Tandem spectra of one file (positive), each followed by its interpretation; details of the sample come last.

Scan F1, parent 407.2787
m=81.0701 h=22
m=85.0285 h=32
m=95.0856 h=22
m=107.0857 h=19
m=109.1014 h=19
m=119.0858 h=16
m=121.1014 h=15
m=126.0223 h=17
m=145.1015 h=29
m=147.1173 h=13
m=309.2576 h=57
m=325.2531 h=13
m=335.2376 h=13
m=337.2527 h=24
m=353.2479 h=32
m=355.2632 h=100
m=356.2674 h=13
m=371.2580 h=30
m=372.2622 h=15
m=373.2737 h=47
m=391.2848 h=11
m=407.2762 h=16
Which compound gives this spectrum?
Best ion formula, uncertain: C24H39O5+. (p = 0.68). tR 4.9 min.
Possible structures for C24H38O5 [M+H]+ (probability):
CC(CCC(=O)OO)C1CCC2C3CCC4CC(O)CCC4(C)C3CC(=O)C12C (in silico): 12%
not listed: 88%
Peak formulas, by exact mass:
407.2762 = C24H39O5+ (precursor)
371.2580 = C24H35O3+ (2 H2O lost)
353.2479 = C24H33O2+ (3 H2O lost)
335.2376 = C24H31O+ (H8O4 lost)
325.2531 = C23H33O+ (CH6O4 lost)
309.2576 = C23H33+ (CH6O5 lost)
147.1173 = C11H15+
145.1015 = C11H13+
121.1014 = C9H13+
119.0858 = C9H11+
109.1014 = C8H13+
107.0857 = C8H11+
95.0856 = C7H11+
85.0285 = C4H5O2+
81.0701 = C6H9+

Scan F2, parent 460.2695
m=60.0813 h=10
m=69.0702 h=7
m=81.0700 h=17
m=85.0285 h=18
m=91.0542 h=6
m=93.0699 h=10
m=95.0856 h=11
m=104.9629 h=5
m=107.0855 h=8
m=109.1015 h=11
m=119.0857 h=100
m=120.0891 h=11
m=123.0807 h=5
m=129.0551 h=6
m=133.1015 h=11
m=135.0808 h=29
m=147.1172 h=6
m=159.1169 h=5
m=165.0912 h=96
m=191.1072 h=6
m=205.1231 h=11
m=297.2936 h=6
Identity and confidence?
Formula candidates: C26H38NO6+ (92% of fragment height). Under C26H38NO6+: assigned ions: 205.1231 C13H17O2+, 191.1072 C12H15O2+, 165.0912 C10H13O2+, 159.1169 C12H15+, 147.1172 C11H15+, 135.0808 C9H11O+, 133.1015 C10H13+, 129.0551 C6H9O3+, 123.0807 C8H11O+, 119.0857 C9H11+, 109.1015 C8H13+, 107.0855 C8H11+, 95.0856 C7H11+, 93.0699 C7H9+, 91.0542 C7H7+, 85.0285 C4H5O2+, 81.0700 C6H9+, 69.0702 C5H9+, 60.0813 C3H10N+. tR 4.8 min.

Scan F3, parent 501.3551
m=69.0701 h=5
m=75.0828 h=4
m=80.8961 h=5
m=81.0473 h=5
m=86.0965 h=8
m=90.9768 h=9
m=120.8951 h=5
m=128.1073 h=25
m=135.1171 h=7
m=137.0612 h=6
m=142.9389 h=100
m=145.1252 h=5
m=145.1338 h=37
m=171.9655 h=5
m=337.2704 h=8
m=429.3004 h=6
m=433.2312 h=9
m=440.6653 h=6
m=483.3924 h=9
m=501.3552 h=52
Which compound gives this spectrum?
Best ion formula, uncertain: C29H50NaO5+. Another ion of the same compound would help confirm this. Some main peaks are unassigned, so the spectrum may be mixed. tR 4.8 min.

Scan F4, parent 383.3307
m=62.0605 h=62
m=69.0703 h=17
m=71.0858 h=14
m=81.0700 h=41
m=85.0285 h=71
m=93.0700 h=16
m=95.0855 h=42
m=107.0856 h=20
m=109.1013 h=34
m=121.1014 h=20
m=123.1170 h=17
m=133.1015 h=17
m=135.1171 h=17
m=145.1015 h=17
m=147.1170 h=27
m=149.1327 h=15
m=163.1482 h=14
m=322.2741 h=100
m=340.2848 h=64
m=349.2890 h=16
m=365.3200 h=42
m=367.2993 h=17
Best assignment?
Ion formula C27H43O+; adduct and structure open. Class: Steroids and steroid derivatives. (p = 0.98). tR 5.0 min.
Possible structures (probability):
7-dehydrodesmosterol, CC(C)=CCCC(C)C1CCC2C3=CC=C4CC(O)CCC4(C)C3CCC21C as [M+H]+: 25%
zymosterone, CC(C)=CCCC(C)C1CCC2C3=C(CCC21C)C1(C)CCC(=O)CC1CC3 as [M+H]+: 8%
alfacalcidol, C=C1C(=CC=C2CCCC3(C)C2CCC3C(C)CCCC(C)C)CC(O)CC1O as [M+H-H2O]+: 7%
not listed: 60%
Peak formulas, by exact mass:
367.2993 = C26H39O+ (CH4 lost)
365.3200 = C27H41+ (H2O lost)
349.2890 = C26H37+ (CH6O lost)
163.1482 = C12H19+
149.1327 = C11H17+
147.1170 = C11H15+
145.1015 = C11H13+
135.1171 = C10H15+
133.1015 = C10H13+
123.1170 = C9H15+
121.1014 = C9H13+
109.1013 = C8H13+
107.0856 = C8H11+
95.0855 = C7H11+
93.0700 = C7H9+
81.0700 = C6H9+
71.0858 = C5H11+
69.0703 = C5H9+

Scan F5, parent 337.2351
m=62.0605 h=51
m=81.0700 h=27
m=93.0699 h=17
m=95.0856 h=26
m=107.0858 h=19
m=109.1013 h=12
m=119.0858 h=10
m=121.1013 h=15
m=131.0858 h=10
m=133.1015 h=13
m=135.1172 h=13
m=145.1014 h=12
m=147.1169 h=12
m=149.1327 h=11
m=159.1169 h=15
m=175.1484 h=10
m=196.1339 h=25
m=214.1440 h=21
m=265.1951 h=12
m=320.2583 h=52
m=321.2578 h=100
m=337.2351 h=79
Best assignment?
Best ion formula, uncertain: C18H34NaO4+. Another ion of the same compound would help confirm this. tR 4.9 min.

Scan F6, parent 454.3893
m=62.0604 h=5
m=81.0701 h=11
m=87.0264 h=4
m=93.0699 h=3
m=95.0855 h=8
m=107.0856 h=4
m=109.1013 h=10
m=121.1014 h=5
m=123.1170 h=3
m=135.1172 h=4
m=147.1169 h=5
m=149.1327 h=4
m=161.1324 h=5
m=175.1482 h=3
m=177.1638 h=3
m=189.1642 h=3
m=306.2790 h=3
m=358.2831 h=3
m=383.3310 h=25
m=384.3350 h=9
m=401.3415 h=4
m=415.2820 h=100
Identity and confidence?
Likely formula C27H48O4 ([M+NH4]+, ion C27H52NO4+). Some main peaks are unassigned, so the spectrum may be mixed. tR 4.9 min.

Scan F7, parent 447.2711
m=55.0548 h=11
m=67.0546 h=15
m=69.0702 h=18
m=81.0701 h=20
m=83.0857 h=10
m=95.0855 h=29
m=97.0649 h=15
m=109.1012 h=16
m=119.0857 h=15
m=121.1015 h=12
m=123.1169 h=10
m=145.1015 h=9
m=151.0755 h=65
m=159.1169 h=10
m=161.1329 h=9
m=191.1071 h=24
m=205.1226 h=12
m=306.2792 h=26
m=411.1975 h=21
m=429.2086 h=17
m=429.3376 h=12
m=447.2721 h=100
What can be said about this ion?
Low-mass fragments fit 161.1329 C12H17+, 159.1169 C12H15+, 145.1015 C11H13+, 123.1169 C9H15+, 121.1015 C9H13+, 119.0857 C9H11+, 109.1012 C8H13+, 97.0649 C6H9O+, 95.0855 C7H11+, 83.0857 C6H11+, 81.0701 C6H9+, 69.0702 C5H9+, 67.0546 C5H7+, 55.0548 C4H7+. tR 4.9 min.

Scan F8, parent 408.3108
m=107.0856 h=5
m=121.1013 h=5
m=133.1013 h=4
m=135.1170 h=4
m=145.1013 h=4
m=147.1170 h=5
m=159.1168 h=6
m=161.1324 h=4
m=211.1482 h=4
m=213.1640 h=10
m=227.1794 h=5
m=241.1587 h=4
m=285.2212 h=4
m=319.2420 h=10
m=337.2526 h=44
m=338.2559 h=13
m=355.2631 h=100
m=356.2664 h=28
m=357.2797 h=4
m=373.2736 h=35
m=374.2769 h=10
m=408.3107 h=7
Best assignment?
[M+NH4]+ of C24H38O4; a weak lead is 7alpha-hydroxy-3-oxo-5beta-cholan-24-oate, CC(CCC(=O)O)C1CCC2C3C(O)CC4CC(=O)CCC4(C)C3CCC12C or something close to it. Class: Steroids and steroid derivatives. (p = 0.69). tR 5.0 min.
Possible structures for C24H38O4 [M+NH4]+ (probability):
7alpha-hydroxy-3-oxo-5beta-cholan-24-oate, CC(CCC(=O)O)C1CCC2C3C(O)CC4CC(=O)CCC4(C)C3CCC12C: 41%
12alpha-hydroxy-3-oxo-5beta-cholan-24-oate, CC(CCC(=O)O)C1CCC2C3CCC4CC(=O)CCC4(C)C3CC(O)C12C: 24%
3beta-Hydroxy-11-oxo-5beta-cholan-24-oic Acid, CC(CCC(=O)O)C1CCC2C3CCC4CC(O)CCC4(C)C3C(=O)CC12C: 6%
CC(CCC(=O)O)C1CCC2C3CC(=O)C4CC(O)CCC4(C)C3CCC12C: 5%
not listed: 24%
Peak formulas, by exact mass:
408.3107 = C24H42NO4+ (precursor)
373.2736 = C24H37O3+ (H2O + NH3 lost)
355.2631 = C24H35O2+ (2 H2O + NH3 lost)
337.2526 = C24H33O+ (H9NO3 lost)
319.2420 = C24H31+ (H11NO4 lost)
213.1640 = C16H21+
211.1482 = C16H19+
161.1324 = C12H17+
159.1168 = C12H15+
147.1170 = C11H15+
145.1013 = C11H13+
135.1170 = C10H15+
133.1013 = C10H13+
121.1013 = C9H13+
107.0856 = C8H11+

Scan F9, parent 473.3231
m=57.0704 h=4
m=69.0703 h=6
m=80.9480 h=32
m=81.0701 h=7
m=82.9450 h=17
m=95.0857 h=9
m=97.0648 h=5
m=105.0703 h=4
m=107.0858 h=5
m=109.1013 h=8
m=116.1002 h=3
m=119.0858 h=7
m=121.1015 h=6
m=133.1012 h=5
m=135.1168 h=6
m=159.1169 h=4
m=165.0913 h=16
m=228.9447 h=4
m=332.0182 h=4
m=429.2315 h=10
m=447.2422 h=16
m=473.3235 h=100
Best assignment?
Likely formula C27H46O5 ([M+Na]+, ion C27H46NaO5+). A better scan would help confirm this. (p = 0.77). tR 5.0 min.
Peak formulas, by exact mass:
473.3235 = C27H46NaO5+ (precursor)
165.0913 = C10H13O2+
159.1169 = C12H15+
135.1168 = C10H15+
133.1012 = C10H13+
121.1015 = C9H13+
119.0858 = C9H11+
109.1013 = C8H13+
107.0858 = C8H11+
105.0703 = C8H9+
97.0648 = C6H9O+
95.0857 = C7H11+
81.0701 = C6H9+
69.0703 = C5H9+
57.0704 = C4H9+

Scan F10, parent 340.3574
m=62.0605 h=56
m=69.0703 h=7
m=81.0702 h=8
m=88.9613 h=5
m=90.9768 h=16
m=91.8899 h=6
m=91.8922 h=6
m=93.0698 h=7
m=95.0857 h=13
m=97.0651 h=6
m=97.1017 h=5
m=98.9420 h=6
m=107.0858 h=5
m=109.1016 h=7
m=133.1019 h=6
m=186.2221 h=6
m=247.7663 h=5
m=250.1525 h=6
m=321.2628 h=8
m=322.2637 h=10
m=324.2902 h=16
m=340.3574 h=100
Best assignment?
Best ion formula, uncertain: C22H46NO+. (p = 0.57). tR 4.8 min.
Peak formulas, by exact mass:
340.3574 = C22H46NO+ (precursor)
186.2221 = C12H28N+
109.1016 = C8H13+
107.0858 = C8H11+
97.1017 = C7H13+
97.0651 = C6H9O+
95.0857 = C7H11+
93.0698 = C7H9+
81.0702 = C6H9+
69.0703 = C5H9+
62.0605 = C2H8NO+

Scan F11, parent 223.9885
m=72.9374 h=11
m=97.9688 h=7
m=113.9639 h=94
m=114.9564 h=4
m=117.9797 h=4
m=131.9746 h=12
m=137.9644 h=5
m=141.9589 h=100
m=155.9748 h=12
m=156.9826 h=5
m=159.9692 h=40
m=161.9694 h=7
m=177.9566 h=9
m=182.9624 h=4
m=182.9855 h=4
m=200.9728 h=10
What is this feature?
Reads as inorganic or metal-containing ion. (p = 0.80). tR 4.9 min.

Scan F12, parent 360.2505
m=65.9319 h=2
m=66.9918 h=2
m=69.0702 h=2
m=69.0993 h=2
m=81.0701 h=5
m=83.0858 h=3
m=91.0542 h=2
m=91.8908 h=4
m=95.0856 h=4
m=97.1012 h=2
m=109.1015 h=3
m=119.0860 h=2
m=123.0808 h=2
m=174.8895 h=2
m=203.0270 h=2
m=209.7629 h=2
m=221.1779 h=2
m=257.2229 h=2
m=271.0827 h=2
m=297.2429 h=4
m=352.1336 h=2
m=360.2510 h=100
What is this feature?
Best ion formula, uncertain: C20H35NNaO3+. Another ion of the same compound would help confirm this. (p = 0.84). tR 4.9 min.
Peak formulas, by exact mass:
360.2510 = C20H35NNaO3+ (precursor)
297.2429 = C18H33O3+ (C2H2NNa lost)
221.1779 = C14H23NO+•
123.0808 = C8H11O+
119.0860 = C9H11+
109.1015 = C8H13+
97.1012 = C7H13+
95.0856 = C7H11+
91.0542 = C7H7+
83.0858 = C6H11+
81.0701 = C6H9+
69.0702 = C5H9+

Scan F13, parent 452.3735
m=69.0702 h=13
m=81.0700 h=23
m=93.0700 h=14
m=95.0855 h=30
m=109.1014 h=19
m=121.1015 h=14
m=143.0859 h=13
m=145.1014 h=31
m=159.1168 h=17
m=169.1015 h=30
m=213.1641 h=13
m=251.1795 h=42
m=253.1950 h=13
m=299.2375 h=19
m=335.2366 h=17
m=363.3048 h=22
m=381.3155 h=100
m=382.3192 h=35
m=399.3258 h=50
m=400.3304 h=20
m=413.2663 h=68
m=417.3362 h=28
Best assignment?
Likely formula C27H46O4 ([M+NH4]+, ion C27H50NO4+). Class: Steroids and steroid derivatives. (p = 0.88). tR 4.9 min.
Possible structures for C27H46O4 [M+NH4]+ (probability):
CC(CO)CCCC(C)C1CCC2C3C(O)C=C4CC(O)CCC4(C)C3CC(O)C12C: 8%
5-Cholestene-3beta,7alpha,12alpha,25-tetrol, CC(CCCC(C)(C)O)C1CCC2C3C(O)C=C4CC(O)CCC4(C)C3CC(O)C12C: 5%
not listed: 87%
Peak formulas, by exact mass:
417.3362 = C27H45O3+ (H2O + NH3 lost)
399.3258 = C27H43O2+ (2 H2O + NH3 lost)
381.3155 = C27H41O+ (H9NO3 lost)
363.3048 = C27H39+ (H11NO4 lost)
213.1641 = C16H21+
169.1015 = C13H13+
159.1168 = C12H15+
145.1014 = C11H13+
143.0859 = C11H11+
121.1015 = C9H13+
109.1014 = C8H13+
95.0855 = C7H11+
93.0700 = C7H9+
81.0700 = C6H9+
69.0702 = C5H9+

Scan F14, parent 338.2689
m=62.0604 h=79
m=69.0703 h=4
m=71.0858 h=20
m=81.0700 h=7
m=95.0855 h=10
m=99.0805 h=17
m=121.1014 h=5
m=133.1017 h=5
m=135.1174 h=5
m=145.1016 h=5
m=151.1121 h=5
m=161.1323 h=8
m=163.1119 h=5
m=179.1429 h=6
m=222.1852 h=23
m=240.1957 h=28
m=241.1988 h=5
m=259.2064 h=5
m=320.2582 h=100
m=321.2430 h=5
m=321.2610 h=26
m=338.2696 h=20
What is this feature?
Probably NAE 18:3;O, C20H35NO3, as [M+H]+. (p = 0.81). tR 4.9 min.
Peak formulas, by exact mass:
338.2696 = C20H36NO3+ (precursor)
321.2430 = C20H33O3+ (NH3 lost)
320.2582 = C20H34NO2+ (H2O lost)
259.2064 = C18H27O+ (C2H9NO2 lost)
240.1957 = C14H26NO2+ (C6H10O lost)
222.1852 = C14H24NO+
179.1429 = C12H19O+
163.1119 = C11H15O+
161.1323 = C12H17+
151.1121 = C10H15O+
145.1016 = C11H13+
135.1174 = C10H15+
133.1017 = C10H13+
121.1014 = C9H13+
99.0805 = C6H11O+
95.0855 = C7H11+
81.0700 = C6H9+
71.0858 = C5H11+
69.0703 = C5H9+
62.0604 = C2H8NO+

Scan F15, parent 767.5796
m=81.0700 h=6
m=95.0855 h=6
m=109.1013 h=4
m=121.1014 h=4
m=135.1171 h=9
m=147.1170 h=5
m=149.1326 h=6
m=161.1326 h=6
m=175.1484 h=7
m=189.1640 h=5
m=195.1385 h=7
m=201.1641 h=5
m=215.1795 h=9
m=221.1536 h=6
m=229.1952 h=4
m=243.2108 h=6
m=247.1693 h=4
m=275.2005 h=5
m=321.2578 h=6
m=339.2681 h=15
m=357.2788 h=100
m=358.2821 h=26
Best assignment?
[M+H]+ of C48H78O7; a weak lead is CC(CCC(=O)OC1CCC2(C)C(CCC3C2CC(O)C2(C)C(C(C)CCC(=O)O)CCC32)C1)C1CCC2C3CCC4CC(O)CCC4(C)C3CC(O)C12C or something close to it. Class: Steroids and steroid derivatives. (p = 0.51). tR 5.0 min.
Peak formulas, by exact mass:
357.2788 = C24H37O2+
339.2681 = C24H35O+
321.2578 = C24H33+
275.2005 = C18H27O2+
247.1693 = C16H23O2+
243.2108 = C18H27+
229.1952 = C17H25+
221.1536 = C14H21O2+
215.1795 = C16H23+
201.1641 = C15H21+
195.1385 = C12H19O2+
189.1640 = C14H21+
175.1484 = C13H19+
161.1326 = C12H17+
149.1326 = C11H17+
147.1170 = C11H15+
135.1171 = C10H15+
121.1014 = C9H13+
109.1013 = C8H13+
95.0855 = C7H11+
81.0700 = C6H9+

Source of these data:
Organism: Homo sapiens
Mass spectrometer: Q Exactive
Preparation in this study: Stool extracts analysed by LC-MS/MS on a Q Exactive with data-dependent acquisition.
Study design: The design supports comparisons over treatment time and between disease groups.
Clinical group: ulcerative colitis
Time: week 2
Material: feces
Study: Untargeted Metabolomics Samples UCSD
Tags: untargeted metabolomics, LCMS
Accession: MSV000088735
